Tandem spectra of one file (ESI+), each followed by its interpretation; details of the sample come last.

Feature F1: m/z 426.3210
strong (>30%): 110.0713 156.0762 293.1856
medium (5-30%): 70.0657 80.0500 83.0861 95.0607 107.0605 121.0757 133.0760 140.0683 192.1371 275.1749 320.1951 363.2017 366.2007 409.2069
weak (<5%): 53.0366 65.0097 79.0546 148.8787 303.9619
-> Best ion formula, uncertain: C24H44NO5+. Retention time: 2.4 min.

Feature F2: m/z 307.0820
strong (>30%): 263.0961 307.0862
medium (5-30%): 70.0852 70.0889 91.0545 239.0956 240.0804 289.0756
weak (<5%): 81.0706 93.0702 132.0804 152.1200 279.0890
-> Best ion formula, uncertain: C16H11N4O3+. The call may need more than this one scan. Retention time: 2.5 min.

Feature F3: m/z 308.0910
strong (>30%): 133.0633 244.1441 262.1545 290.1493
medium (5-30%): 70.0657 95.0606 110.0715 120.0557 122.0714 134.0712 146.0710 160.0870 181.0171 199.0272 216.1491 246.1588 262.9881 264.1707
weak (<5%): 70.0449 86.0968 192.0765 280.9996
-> By mass alone: 95.0606 C5H7N2+, 70.0657 C4H8N+. Retention time: 2.7 min.

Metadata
Sample origin: Papio
MS platform: Q Exactive
Preparation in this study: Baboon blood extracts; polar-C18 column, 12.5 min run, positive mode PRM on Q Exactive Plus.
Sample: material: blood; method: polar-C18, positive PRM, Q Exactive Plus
Data set: Massive UTEP BB Pos PRM 04192019
MassIVE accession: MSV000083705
